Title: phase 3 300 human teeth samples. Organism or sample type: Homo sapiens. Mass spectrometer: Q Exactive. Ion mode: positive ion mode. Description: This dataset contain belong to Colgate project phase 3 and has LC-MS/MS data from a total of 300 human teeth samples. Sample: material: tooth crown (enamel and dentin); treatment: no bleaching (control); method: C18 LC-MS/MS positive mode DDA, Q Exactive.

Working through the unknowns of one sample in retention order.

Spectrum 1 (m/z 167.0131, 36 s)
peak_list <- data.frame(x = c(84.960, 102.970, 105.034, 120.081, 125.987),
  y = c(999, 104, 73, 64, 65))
Reads as calcium adduct ion (CaC5H7N2O2+). Estimated probability 0.86.

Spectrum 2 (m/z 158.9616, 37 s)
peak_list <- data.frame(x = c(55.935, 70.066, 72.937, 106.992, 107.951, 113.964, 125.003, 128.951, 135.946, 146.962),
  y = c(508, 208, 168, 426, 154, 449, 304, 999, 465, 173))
Likely inorganic or metal-containing ion. Estimated probability 0.80.

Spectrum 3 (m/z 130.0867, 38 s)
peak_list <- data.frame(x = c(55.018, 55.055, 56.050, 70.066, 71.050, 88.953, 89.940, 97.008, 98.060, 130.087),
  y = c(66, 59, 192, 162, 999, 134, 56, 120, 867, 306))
Precursor loses CH4O to 98.060, C2H4O2 to 70.066. Likely formula C6H11NO2 ([M+H]+, ion C6H12NO2+). Estimated probability 0.77.

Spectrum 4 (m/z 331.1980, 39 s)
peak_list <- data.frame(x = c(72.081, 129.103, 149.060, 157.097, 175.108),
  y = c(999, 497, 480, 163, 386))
Peaks explained: 175.108 C7H15N2O3+, 149.060 C9H9O2+, 129.103 C6H13N2O+, 72.081 C4H10N+. Ion formula probably C14H27N4O5+. Estimated probability 0.55.

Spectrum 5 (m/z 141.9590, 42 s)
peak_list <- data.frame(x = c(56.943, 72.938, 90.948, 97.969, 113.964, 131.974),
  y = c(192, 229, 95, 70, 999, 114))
Likely inorganic or metal-containing ion. Estimated probability 0.80.

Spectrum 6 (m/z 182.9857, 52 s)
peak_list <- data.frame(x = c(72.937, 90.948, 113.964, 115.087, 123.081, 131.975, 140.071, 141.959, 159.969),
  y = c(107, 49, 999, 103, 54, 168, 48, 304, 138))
Likely inorganic or metal-containing ion. Estimated probability 0.80.

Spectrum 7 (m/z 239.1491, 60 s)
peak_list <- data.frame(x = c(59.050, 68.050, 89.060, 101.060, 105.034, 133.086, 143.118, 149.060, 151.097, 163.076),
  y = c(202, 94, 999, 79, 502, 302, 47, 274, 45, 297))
[M+H]+ of C10H22O6; best candidate, uncertain: pentaethylene glycol, OCCOCCOCCOCCOCCO. Estimated probability 0.51.
Ranked candidates for C10H22O6 [M+H]+: pentaethylene glycol, OCCOCCOCCOCCOCCO (51%); other (49%)

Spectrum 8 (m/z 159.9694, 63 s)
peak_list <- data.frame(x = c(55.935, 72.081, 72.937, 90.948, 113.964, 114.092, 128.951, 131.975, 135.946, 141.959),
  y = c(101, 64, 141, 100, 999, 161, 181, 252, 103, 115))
Likely inorganic or metal-containing ion. Estimated probability 0.80.

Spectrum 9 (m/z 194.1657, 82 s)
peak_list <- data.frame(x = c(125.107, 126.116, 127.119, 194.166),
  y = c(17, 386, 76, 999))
Ion formula probably C11H20N3+. This ion alone may not settle the call. Estimated probability 0.68.

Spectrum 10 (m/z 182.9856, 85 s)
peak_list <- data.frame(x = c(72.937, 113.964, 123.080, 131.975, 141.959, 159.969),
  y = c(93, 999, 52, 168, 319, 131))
Likely inorganic or metal-containing ion. Estimated probability 0.80.

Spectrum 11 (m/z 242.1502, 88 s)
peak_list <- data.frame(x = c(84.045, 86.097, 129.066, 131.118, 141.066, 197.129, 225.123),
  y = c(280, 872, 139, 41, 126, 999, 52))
Precursor loses CH3NO to 197.129. [M+H]+ of C11H19N3O3; a weak lead is CC(C)CC1NC(=O)C(CCC(N)=O)NC1=O or something close to it. Likely class: Carboxylic acids and derivatives. Estimated probability 0.51.
Ranked candidates for C11H19N3O3 [M+H]+: CC(C)CC1NC(=O)C(CCC(N)=O)NC1=O (51%); CC(C)CC(NC(=O)C1CCC(=O)N1)C(N)=O (14%); other (35%)

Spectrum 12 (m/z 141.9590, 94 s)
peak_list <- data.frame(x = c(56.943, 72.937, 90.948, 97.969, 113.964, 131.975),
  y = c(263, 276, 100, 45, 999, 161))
Likely inorganic or metal-containing ion. Estimated probability 0.80.

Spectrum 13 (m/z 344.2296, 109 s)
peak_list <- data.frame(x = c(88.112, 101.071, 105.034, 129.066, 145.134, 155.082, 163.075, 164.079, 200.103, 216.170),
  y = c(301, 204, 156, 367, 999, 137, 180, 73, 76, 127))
By mass alone: 155.082 C7H11N2O2+, 145.134 C7H17N2O+, 129.066 C5H9N2O2+, 101.071 C4H9N2O+, 88.112 C5H14N+. Tentative formulas, best first: C15H30N5O4+ (94% of fragment height). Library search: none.

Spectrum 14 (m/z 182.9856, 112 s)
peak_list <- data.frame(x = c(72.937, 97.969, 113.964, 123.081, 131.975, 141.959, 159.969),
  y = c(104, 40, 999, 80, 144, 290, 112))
Likely inorganic or metal-containing ion. Estimated probability 0.80.

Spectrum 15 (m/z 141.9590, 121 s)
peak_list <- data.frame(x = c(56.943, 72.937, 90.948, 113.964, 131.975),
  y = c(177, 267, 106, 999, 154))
Likely inorganic or metal-containing ion. Estimated probability 0.80.

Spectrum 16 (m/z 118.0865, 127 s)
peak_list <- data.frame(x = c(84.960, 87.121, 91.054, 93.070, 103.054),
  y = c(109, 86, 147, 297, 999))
The ion is C5H12NO2+. Some main peaks are unassigned, so the spectrum may be mixed.

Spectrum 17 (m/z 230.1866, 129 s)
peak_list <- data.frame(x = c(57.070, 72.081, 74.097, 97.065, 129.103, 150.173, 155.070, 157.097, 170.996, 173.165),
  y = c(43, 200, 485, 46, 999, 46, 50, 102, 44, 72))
Fragment formulas: 129.103 C6H13N2O+, 74.097 C4H12N+. Likely formula C11H23N3O2 ([M+H]+, ion C11H24N3O2+). Likely class: Carboxylic acids and derivatives. Estimated probability 0.81.
Ranked candidates for C11H23N3O2 [M+H]+: CC(C)CNC(=O)C(NC(=O)CN)C(C)C (in silico) (14%); other (86%)

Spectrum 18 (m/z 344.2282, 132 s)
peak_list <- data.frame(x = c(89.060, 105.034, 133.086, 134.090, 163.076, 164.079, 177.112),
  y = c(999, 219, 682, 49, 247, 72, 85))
[M+NH4]+ of C14H30O8, probably heptaethylene glycol, OCCOCCOCCOCCOCCOCCOCCO. Likely class: Organooxygen compounds. Estimated probability 0.87.
Ranked candidates for C14H30O8 [M+NH4]+: heptaethylene glycol, OCCOCCOCCOCCOCCOCCOCCO (87%); other (13%)

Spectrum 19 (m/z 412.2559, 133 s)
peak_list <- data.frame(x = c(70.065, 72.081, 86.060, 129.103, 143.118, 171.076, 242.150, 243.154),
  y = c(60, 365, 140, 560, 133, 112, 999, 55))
By mass alone: 171.076 C7H11N2O3+, 143.118 C7H15N2O+, 129.103 C6H13N2O+, 86.060 C4H8NO+, 72.081 C4H10N+. Tentative formulas, best first: C19H34N5O5+ (85% of fragment height). Top candidate: [M+H]+ of C19H33N5O5. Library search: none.

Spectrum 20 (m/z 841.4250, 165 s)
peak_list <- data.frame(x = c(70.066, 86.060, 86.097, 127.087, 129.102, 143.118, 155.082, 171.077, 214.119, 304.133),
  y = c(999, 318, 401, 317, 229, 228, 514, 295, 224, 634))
By mass alone: 155.082 C7H11N2O2+, 127.087 C6H11N2O+, 86.097 C5H12N+, 86.060 C4H8NO+, 70.066 C4H8N+. Formula: undetermined. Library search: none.

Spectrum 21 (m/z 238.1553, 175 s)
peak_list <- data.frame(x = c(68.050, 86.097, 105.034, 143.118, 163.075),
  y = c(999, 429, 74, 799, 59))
Ion formula probably C12H20N3O2+. Likely class: Carboxylic acids and derivatives. Estimated probability 0.69.

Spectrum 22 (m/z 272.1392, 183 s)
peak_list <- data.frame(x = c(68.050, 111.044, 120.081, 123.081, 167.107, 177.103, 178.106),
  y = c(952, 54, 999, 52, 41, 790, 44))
By mass alone: 123.081 C8H11O+, 120.081 C8H10N+, 111.044 C6H7O2+, 68.050 C4H6N+. Tentative formulas, best first: C15H18N3O2+ (84% of fragment height). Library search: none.

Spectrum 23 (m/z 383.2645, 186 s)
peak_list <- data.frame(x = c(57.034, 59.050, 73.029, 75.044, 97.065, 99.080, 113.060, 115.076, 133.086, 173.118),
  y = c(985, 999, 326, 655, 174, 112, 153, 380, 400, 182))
Likely formula C18H38O8 ([M+H]+, ion C18H39O8+). Likely class: Organooxygen compounds. Estimated probability 0.84.

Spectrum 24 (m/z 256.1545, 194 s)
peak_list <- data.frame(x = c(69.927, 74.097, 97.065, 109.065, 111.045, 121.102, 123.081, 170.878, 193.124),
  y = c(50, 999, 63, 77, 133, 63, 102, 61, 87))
Ion formula probably C13H22NO4+. This ion alone may not settle the call. Estimated probability 0.80.

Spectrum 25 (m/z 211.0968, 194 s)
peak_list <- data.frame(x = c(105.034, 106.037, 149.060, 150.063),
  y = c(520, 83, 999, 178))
[M+H]+ of C11H14O4, probably 2-(2-Hydroxyethoxy)ethyl benzoate, O=C(OCCOCCO)c1ccccc1. Likely class: Benzene and substituted derivatives. Estimated probability 0.76.
Ranked candidates for C11H14O4 [M+H]+: 2-(2-Hydroxyethoxy)ethyl benzoate, O=C(OCCOCCO)c1ccccc1 (76%); other (24%)

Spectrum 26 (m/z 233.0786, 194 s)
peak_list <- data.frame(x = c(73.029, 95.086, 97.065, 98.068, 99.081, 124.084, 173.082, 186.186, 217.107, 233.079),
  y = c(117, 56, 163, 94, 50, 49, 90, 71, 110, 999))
The ion is C11H14NaO4+. This ion alone may not settle the call.

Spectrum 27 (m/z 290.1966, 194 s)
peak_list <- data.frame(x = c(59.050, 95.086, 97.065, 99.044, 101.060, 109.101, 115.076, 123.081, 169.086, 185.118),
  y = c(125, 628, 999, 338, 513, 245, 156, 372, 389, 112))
Fragment formulas: 123.081 C8H11O+, 101.060 C5H9O2+, 97.065 C6H9O+, 95.086 C7H11+. Likely formula C14H24O5 ([M+NH4]+, ion C14H28NO5+). Estimated probability 0.86.

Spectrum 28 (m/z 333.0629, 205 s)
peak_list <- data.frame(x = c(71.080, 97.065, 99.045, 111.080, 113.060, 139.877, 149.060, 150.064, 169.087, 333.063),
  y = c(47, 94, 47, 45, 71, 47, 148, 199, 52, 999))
[M+Na]+ of C12H14N4O4S, probably Sulfadimethoxine, COc1cc(NS(=O)(=O)c2ccc(N)cc2)nc(OC)n1. Likely class: Benzene and substituted derivatives. This ion alone may not settle the call. Estimated probability 0.74.

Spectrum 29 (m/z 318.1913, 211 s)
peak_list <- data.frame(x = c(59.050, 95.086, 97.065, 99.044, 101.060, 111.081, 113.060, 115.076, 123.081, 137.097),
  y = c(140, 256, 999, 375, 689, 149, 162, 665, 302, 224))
Fragment formulas: 123.081 C8H11O+, 115.076 C6H11O2+, 101.060 C5H9O2+, 99.044 C5H7O2+, 97.065 C6H9O+, 95.086 C7H11+. Likely formula C15H24O6 ([M+NH4]+, ion C15H28NO6+). Estimated probability 0.90.
Ranked candidates for C15H24O6 [M+NH4]+: CC=COC1C(C2COC(C)(C)O2)OC2OC(C)(C)OC21 (11%); other (89%)

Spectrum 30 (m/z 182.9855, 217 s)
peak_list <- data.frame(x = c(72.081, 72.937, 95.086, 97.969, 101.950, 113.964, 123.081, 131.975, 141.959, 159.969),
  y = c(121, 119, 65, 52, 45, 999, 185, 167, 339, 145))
Likely inorganic or metal-containing ion. Estimated probability 0.80.

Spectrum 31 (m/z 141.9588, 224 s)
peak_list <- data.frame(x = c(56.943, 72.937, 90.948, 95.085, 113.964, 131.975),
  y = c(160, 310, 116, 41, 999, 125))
Likely inorganic or metal-containing ion. Estimated probability 0.80.

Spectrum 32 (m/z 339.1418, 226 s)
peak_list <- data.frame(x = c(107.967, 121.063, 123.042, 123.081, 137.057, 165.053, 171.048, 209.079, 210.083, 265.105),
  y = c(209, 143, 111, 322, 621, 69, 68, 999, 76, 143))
Likely formula C15H24O7 ([M+Na]+, ion C15H24NaO7+). Estimated probability 0.79.

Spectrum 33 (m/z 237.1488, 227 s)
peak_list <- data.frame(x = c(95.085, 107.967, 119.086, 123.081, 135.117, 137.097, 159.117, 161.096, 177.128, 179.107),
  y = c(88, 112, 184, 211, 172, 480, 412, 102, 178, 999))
Precursor loses C2H4O2 to 177.128. Likely formula C14H20O3 ([M+H]+, ion C14H21O3+). Estimated probability 0.79.
Ranked candidates for C14H20O3 [M+H]+: CC(=O)C=C(C)C12OOC(C=C1C)CC2(C)C (47%); CC(=O)C=C(C)C12OC1(C)C1OC1CC2(C)C (12%); 4-[5-(4-oxopentan-2-yl)furan-2-yl]pentan-2-one, CC(=O)CC(C)c1ccc(C(C)CC(C)=O)o1 (10%); other (31%)

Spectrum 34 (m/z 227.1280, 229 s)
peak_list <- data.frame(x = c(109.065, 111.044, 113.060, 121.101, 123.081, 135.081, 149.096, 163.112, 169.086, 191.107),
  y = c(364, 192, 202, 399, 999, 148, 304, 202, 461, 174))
Precursor loses 2 H2O to 191.107, CH2O2 + H2O to 163.112. Peaks explained: 169.086 C9H13O3+, 123.081 C8H11O+. Likely formula C12H18O4 ([M+H]+, ion C12H19O4+). Estimated probability 0.83.
